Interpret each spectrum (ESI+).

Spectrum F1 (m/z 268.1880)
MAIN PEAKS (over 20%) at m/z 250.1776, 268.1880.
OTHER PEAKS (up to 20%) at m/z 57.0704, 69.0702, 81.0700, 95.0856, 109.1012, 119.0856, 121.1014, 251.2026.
Mass differences fit H2O to 250.1776. Low-mass fragments fit 69.0702 C5H9+, 57.0704 C4H9+. Candidate ion formulas, none certain: C13H27NNaO3+ 0.28. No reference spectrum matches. Eluted at 3.3 min.

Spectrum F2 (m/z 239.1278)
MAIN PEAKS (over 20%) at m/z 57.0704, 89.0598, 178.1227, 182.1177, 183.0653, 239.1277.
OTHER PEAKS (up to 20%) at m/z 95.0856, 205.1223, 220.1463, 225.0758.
Ion formula probably C13H19O4+. Confidence 0.79. Eluted at 3.3 min.
Fragment ions: 57.0704 C4H9+ (C9H10O4 lost); 89.0598 C4H9O2+ (C9H10O2 lost); 95.0856 C7H11+ (C6H8O4 lost); 183.0653 C9H11O4+ (C4H8 lost); 239.1277 precursor

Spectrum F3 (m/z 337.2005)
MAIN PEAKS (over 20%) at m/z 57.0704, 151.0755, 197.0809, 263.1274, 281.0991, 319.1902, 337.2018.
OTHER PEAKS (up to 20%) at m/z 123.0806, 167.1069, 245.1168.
Ion formula probably C19H29O5+. Confidence 0.83. Eluted at 3.3 min.
Fragment ions: 57.0704 C4H9+; 123.0806 C8H11O+; 151.0755 C9H11O2+ (C10H18O3 lost); 167.1069 C10H15O2+ (C9H14O3 lost); 197.0809 C10H13O4+ (C9H16O lost); 263.1274 C15H19O4+ (C4H10O lost); 319.1902 C19H27O4+ (H2O lost); 337.2018 precursor

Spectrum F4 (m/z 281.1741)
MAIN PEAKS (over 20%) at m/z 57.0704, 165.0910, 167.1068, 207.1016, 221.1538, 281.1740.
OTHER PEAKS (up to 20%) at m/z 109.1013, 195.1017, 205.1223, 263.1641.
Ion C16H25O4+, likely [M+H]+ of C16H24O4; structure open. Confidence 0.79. Eluted at 3.4 min.
Fragment ions: 57.0704 C4H9+; 109.1013 C8H13+ (C8H12O4 lost); 165.0910 C10H13O2+ (C6H12O2 lost); 167.1068 C10H15O2+ (C6H10O2 lost); 195.1017 C11H15O3+ (C5H10O lost); 205.1223 C13H17O2+ (C3H8O2 lost); 207.1016 C12H15O3+ (C4H10O lost); 221.1538 C14H21O2+ (C2H4O2 lost); 263.1641 C16H23O3+ (H2O lost); 281.1740 precursor

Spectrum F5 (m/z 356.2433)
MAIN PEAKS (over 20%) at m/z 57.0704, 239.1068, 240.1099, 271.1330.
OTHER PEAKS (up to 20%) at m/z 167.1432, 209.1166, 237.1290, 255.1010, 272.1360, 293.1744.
Probably not a sample metabolite as such: calcium adduct ion, CaC14H37N4O2Na+. Confidence 0.53. Eluted at 3.3 min.

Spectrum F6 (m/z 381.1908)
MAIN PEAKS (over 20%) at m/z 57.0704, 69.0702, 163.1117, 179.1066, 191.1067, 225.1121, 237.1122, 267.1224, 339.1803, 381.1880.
Ion C20H29O7+, likely [M+H]+ of C20H28O7; structure open. Confidence 0.77. Eluted at 3.4 min.
Fragment ions: 57.0704 C4H9+; 69.0702 C5H9+; 163.1117 C11H15O+; 179.1066 C11H15O2+; 191.1067 C12H15O2+ (C8H14O5 lost); 225.1121 C12H17O4+ (C8H12O3 lost); 237.1122 C13H17O4+ (C7H12O3 lost); 267.1224 C14H19O5+ (C6H10O2 lost); 339.1803 C18H27O6+ (C2H2O lost); 381.1880 precursor

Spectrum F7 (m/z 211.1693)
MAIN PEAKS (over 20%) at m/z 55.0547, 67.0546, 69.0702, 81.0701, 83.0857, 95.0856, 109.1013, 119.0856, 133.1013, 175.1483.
Likely the lipid FA 13:1;O (C13H24O3, [M+H-H2O]+). Confidence 0.74. Eluted at 3.3 min.
Fragment ions: 55.0547 C4H7+ (C9H16O2 lost); 67.0546 C5H7+ (C8H16O2 lost); 69.0702 C5H9+ (C8H14O2 lost); 81.0701 C6H9+ (C7H14O2 lost); 83.0857 C6H11+ (C7H12O2 lost); 95.0856 C7H11+ (C6H12O2 lost); 109.1013 C8H13+ (C5H10O2 lost); 133.1013 C10H13+ (C3H10O2 lost); 175.1483 C13H19+ (2 H2O lost)

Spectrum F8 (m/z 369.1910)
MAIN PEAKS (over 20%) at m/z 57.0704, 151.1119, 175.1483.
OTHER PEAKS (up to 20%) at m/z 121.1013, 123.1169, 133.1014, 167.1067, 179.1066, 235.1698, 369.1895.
Ion C19H29O7+, likely [M+H]+ of C19H28O7; structure open. Confidence 0.86. Eluted at 3.3 min.
Fragment ions: 57.0704 C4H9+; 121.1013 C9H13+; 123.1169 C9H15+; 133.1014 C10H13+; 151.1119 C10H15O+; 167.1067 C10H15O2+; 175.1483 C13H19+ (C6H10O7 lost); 179.1066 C11H15O2+ (C8H14O5 lost); 235.1698 C15H23O2+ (C4H6O5 lost); 369.1895 precursor

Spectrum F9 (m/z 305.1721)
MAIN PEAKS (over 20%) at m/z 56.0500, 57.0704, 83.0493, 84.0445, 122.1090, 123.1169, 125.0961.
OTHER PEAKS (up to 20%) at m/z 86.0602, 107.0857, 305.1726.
Ion C16H26NaO4+, likely [M+Na]+ of C16H26O4; structure open. Another ion of the same compound would help confirm this. Confidence 0.77. Eluted at 3.4 min.
Fragment ions: 57.0704 C4H9+; 83.0493 C5H7O+; 107.0857 C8H11+ (C8H15NaO4 lost); 123.1169 C9H15+ (C7H11NaO4 lost); 125.0961 C8H13O+ (C8H13NaO3 lost); 305.1726 precursor

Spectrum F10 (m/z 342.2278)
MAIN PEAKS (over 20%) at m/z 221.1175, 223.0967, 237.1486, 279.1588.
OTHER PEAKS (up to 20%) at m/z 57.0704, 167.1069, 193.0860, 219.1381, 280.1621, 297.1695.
Ion C18H32NO5+, likely [M+NH4]+ of C18H28O5; structure open. A better scan would help confirm this. Confidence 0.80. Eluted at 3.2 min.
Fragment ions: 57.0704 C4H9+; 237.1486 C14H21O3+ (C4H11NO2 lost); 279.1588 C16H23O4+ (C2H9NO lost)

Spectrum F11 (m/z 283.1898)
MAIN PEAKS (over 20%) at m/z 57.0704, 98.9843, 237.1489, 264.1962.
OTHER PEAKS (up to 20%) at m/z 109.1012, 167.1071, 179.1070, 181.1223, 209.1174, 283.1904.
Ion C16H27O4+, likely [M+H]+ of C16H26O4; structure open. Confidence 0.83. Eluted at 3.3 min.
Fragment ions: 57.0704 C4H9+; 109.1012 C8H13+ (C8H14O4 lost); 167.1071 C10H15O2+ (C6H12O2 lost); 179.1070 C11H15O2+ (C5H12O2 lost); 181.1223 C11H17O2+ (C5H10O2 lost); 209.1174 C12H17O3+ (C4H10O lost); 237.1489 C14H21O3+ (C2H6O lost); 283.1904 precursor

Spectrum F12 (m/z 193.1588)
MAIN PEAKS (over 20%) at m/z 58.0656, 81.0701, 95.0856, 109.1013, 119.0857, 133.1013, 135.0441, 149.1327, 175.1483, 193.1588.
The ion is C13H21O+. May be an in-source fragment. Confidence 1.00. Eluted at 3.3 min.
Fragment ions: 81.0701 C6H9+ (C7H12O lost); 95.0856 C7H11+ (C6H10O lost); 109.1013 C8H13+ (C5H8O lost); 119.0857 C9H11+ (C4H10O lost); 133.1013 C10H13+ (C3H8O lost); 149.1327 C11H17+ (C2H4O lost); 175.1483 C13H19+ (H2O lost); 193.1588 precursor

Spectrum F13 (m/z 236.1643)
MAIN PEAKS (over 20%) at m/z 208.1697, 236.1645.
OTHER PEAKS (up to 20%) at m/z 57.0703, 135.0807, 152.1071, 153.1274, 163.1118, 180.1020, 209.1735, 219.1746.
Ion C14H22NO2+, likely [M+H]+ of C14H21NO2; structure open. Confidence 0.83. Eluted at 3.3 min.
Fragment ions: 57.0703 C4H9+ (C10H13NO2 lost); 135.0807 C9H11O+ (C5H11NO lost); 152.1071 C9H14NO+ (C5H8O lost); 153.1274 C10H17O+ (C4H5NO lost); 163.1118 C11H15O+ (C3H7NO lost); 180.1020 C10H14NO2+ (C4H8 lost); 208.1697 C13H22NO+ (CO lost); 236.1645 precursor

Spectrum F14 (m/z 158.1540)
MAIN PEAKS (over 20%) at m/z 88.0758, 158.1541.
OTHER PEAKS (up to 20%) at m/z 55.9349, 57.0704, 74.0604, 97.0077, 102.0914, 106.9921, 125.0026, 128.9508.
Ion C9H20NO+, likely [M+H]+ of C9H19NO; structure open. A better scan would help confirm this. Confidence 0.92. Eluted at 3.3 min.
Fragment ions: 57.0704 C4H9+ (C5H11NO lost); 74.0604 C3H8NO+ (C6H12 lost); 88.0758 C4H10NO+ (C5H10 lost); 102.0914 C5H12NO+ (C4H8 lost); 158.1541 precursor
Chance of each structure for C9H19NO [M+H]+: Nonanamide, CCCCCCCCC(N)=O, p=0.37; not listed, p=0.63

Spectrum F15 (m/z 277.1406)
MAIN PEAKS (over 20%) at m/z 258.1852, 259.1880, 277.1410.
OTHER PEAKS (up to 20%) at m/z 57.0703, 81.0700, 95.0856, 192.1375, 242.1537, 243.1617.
Ion formula probably C14H22NaO4+. A better scan would help confirm this. Eluted at 3.4 min.

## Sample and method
Source given for the study: environmental samples
Instrument: Q Exactive
Preparation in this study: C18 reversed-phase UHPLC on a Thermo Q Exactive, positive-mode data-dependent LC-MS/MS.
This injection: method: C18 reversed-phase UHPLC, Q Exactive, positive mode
Dataset: EMP 500 Metabolomics
Keywords: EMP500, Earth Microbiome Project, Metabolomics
